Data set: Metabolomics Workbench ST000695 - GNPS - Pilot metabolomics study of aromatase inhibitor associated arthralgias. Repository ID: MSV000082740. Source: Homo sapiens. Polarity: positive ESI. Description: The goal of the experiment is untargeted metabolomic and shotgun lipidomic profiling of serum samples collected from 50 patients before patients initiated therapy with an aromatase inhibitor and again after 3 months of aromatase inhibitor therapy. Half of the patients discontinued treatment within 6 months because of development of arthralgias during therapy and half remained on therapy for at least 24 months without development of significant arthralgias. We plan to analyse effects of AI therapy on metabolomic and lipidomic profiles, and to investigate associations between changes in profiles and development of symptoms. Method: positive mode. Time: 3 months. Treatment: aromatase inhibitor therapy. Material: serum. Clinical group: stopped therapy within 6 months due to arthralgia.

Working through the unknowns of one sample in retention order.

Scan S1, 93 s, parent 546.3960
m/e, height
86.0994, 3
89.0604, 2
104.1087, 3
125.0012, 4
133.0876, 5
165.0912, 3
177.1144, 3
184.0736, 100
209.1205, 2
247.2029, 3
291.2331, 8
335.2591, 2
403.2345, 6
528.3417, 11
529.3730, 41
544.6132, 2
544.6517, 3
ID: Neutral losses: NH3 to 529.3730.

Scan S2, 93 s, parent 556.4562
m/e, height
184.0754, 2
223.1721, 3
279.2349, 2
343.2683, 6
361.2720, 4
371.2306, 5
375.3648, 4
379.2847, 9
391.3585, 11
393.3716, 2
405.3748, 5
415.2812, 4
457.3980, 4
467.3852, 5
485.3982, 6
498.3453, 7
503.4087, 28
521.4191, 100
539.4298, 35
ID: Ion formula probably C32H62NO6+.
Peaks:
- m/z 539.4298 C32H59O6+ loss of NH3
- m/z 521.4191 C32H57O5+ loss of H2O + NH3
- m/z 503.4087 C32H55O4+ loss of 2 H2O + NH3
- m/z 485.3982 C32H53O3+ loss of H9NO3
- m/z 405.3748 C27H49O2+
- m/z 391.3585 C26H47O2+
- m/z 375.3648 C26H47O+
Chance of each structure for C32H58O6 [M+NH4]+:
- 13,20-dioxodotriacontanedioic acid, O=C(O)CCCCCCCCCCCC(=O)CCCCCCC(=O)CCCCCCCCCCCC(=O)O 34%
- none of these 66%

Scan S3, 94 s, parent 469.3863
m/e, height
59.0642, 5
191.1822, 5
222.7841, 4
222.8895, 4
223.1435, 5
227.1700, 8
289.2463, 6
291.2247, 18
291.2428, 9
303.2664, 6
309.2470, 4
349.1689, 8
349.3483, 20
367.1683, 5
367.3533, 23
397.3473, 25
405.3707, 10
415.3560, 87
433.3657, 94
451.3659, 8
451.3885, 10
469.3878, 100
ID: Formula candidates: C28H53O5+, score 0.58. The first would be C28H52O5 as [M+H]+. Assuming C28H53O5+: fragment formulas: 433.3657 C28H49O3+, 415.3560 C28H47O2+, 405.3707 C27H49O2+, 397.3473 C28H45O+, 349.3483 C24H45O+. Neutral losses: 3 H2O to 415.3560.

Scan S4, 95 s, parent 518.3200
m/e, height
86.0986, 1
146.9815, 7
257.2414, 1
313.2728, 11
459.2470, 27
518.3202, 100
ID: A weak lead: LPC 16:0, C24H50NO7P, [M+Na]+.
Peaks:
- m/z 518.3202 precursor
- m/z 459.2470 C21H41NaO7P+ loss of C3H9N
- m/z 313.2728 C19H37O3+
- m/z 146.9815 C2H5NaO4P+

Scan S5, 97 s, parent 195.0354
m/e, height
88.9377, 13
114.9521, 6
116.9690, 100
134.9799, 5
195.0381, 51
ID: Likely inorganic or metal-containing ion.

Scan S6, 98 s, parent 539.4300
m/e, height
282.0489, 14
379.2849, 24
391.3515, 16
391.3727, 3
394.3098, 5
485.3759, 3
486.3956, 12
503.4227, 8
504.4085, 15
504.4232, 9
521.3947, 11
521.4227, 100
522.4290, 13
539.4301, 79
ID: Ion formula probably C32H59O6+. A better scan would help confirm this.
Peaks:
- m/z 539.4301 precursor
- m/z 521.4227 C32H57O5+ loss of H2O
- m/z 379.2849 C23H39O4+

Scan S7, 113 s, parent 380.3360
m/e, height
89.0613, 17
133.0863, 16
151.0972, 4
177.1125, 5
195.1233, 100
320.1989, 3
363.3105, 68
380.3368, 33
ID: [M+NH4]+ of C20H42O5; probably 3,6,9,12-Tetraoxatetracosan-1-ol, CCCCCCCCCCCCOCCOCCOCCOCCO or a near isomer. Class: Organooxygen compounds.
Peaks:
- m/z 380.3368 precursor
- m/z 363.3105 C20H43O5+ loss of NH3
- m/z 195.1233 C8H19O5+
Chance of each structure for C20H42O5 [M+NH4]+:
- 3,6,9,12-Tetraoxatetracosan-1-ol, CCCCCCCCCCCCOCCOCCOCCOCCO 79%
- 2-[2-[2-[2-(3-methylundecoxy)ethoxy]ethoxy]ethoxy]ethanol, CCCCCCCCC(C)CCOCCOCCOCCOCCO 4%
- none of these 17%

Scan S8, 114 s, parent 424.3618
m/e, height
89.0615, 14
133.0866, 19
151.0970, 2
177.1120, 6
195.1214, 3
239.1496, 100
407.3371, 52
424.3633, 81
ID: [M+NH4]+ of C22H46O6; probably Laureth-5, CCCCCCCCCCCCOCCOCCOCCOCCOCCO or a near isomer. Class: Organooxygen compounds.
Peaks:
- m/z 424.3633 precursor
- m/z 407.3371 C22H47O6+ loss of NH3
- m/z 239.1496 C10H23O6+
Chance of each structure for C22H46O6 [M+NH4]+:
- Laureth-5, CCCCCCCCCCCCOCCOCCOCCOCCOCCO 78%
- CCCCCCCCCCC(C)OCCOCCOCCOCCOCCO 4%
- none of these 18%

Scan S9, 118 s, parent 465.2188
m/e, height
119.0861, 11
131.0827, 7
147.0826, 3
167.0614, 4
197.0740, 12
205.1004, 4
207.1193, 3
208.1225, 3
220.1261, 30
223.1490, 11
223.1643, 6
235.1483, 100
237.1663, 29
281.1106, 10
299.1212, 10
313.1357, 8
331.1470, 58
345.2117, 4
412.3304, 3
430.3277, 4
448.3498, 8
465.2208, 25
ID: Formula candidates: C27H33N2O3S+, score 0.43. Low-mass fragments fit 119.0861 C9H11+.

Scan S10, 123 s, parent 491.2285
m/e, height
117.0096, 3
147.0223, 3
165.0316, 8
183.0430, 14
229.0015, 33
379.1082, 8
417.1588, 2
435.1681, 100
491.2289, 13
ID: Ion formula probably C23H41O7P2+. Class: Benzene and substituted derivatives.
Peaks:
- m/z 491.2289 precursor
- m/z 435.1681 C19H33O7P2+ loss of C4H8
- m/z 379.1082 C15H25O7P2+
- m/z 229.0015 C5H11O6P2+
- m/z 165.0316 C5H10O4P+

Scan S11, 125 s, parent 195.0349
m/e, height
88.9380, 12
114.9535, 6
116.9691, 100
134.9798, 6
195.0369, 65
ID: Likely inorganic or metal-containing ion.

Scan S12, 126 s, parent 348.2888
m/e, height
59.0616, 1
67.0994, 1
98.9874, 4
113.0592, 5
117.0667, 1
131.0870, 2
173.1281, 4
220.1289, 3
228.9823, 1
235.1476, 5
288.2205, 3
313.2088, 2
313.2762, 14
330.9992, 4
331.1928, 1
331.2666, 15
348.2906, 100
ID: The ion is C22H38NO2+.

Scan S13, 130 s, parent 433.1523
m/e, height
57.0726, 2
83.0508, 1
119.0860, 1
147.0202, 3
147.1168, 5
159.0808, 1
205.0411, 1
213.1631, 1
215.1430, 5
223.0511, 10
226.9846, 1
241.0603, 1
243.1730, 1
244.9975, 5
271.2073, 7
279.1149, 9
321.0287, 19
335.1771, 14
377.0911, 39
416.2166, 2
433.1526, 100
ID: Formula candidates: C24H27NaO4P+, score 0.09. Neutral losses: C4H8 to 377.0911, H3PO4 to 335.1771. Low-mass fragments fit 147.1168 C11H15+.

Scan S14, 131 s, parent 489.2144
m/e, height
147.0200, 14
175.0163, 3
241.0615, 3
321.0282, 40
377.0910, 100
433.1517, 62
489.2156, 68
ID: Ion formula probably C23H39O7P2+. This ion alone may not settle the call.
Peaks:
- m/z 489.2156 precursor
- m/z 433.1517 C19H31O7P2+ loss of C4H8
- m/z 377.0910 C15H23O7P2+
- m/z 321.0282 C11H15O7P2+
- m/z 147.0200 C5H8O3P+

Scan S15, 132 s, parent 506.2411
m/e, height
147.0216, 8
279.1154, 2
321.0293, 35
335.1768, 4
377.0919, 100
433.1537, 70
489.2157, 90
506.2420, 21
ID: Likely formula C23H38O7P2 ([M+NH4]+, ion C23H42NO7P2+).
Peaks:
- m/z 506.2420 precursor
- m/z 489.2157 C23H39O7P2+ loss of NH3
- m/z 433.1537 C19H31O7P2+ loss of C4H11N
- m/z 377.0919 C15H23O7P2+
- m/z 321.0293 C11H15O7P2+
- m/z 147.0216 C5H8O3P+
Chance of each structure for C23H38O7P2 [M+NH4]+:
- CC(C)(C)c1cc(C(C)(C)C)c(OP2OCC3(CO2)COP(=O)(O)OC3)c(C(C)(C)C)c1 (in silico) 18%
- none of these 82%

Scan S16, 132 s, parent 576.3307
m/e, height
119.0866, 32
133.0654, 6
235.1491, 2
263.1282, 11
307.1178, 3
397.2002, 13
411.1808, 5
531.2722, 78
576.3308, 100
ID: Formula candidates: C35H46NO6+, score 0.14. Low-mass fragments fit 119.0866 C9H11+.

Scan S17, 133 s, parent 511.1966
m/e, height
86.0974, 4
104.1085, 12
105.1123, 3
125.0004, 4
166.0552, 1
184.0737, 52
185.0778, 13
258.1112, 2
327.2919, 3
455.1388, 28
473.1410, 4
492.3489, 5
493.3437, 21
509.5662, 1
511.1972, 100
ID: Neutral losses: C4H8 to 455.1388. Low-mass fragments fit 86.0974 C5H12N+.

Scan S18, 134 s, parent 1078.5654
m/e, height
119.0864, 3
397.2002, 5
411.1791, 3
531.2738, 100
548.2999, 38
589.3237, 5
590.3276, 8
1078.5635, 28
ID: Ion formula probably C66H80NO12+. This ion alone may not settle the call. Much of the strong signal is not assigned to this ion.

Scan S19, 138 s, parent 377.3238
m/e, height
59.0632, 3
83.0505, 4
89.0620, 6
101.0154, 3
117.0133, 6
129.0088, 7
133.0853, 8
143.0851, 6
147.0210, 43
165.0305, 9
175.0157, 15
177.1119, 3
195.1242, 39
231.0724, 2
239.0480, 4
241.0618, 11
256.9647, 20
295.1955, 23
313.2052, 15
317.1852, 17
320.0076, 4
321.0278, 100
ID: Ion formula probably C21H45O5+.

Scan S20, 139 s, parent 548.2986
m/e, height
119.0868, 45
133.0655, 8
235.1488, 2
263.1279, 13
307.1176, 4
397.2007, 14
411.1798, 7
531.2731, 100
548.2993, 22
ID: Likely formula C33H38O6 ([M+NH4]+, ion C33H42NO6+).
Peaks:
- m/z 548.2993 precursor
- m/z 531.2731 C33H39O6+ loss of NH3
- m/z 411.1798 C24H27O6+
- m/z 397.2007 C24H29O5+
- m/z 307.1176 C16H19O6+
- m/z 263.1279 C15H19O4+
- m/z 133.0655 C9H9O+
- m/z 119.0868 C9H11+

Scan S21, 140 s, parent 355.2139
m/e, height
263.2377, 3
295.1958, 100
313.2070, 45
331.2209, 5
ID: Formula candidates: C17H31N4O2S+, score 0.26. Neutral losses: C2H2O to 313.2070, C2H4O2 to 295.1958.

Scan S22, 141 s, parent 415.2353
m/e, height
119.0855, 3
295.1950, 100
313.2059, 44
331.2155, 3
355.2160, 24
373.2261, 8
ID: Formula candidates: C27H31N2O2+, score 0.48; C18H41O6P2+, score 0.26. Neutral losses: C2H4O2 to 355.2160.
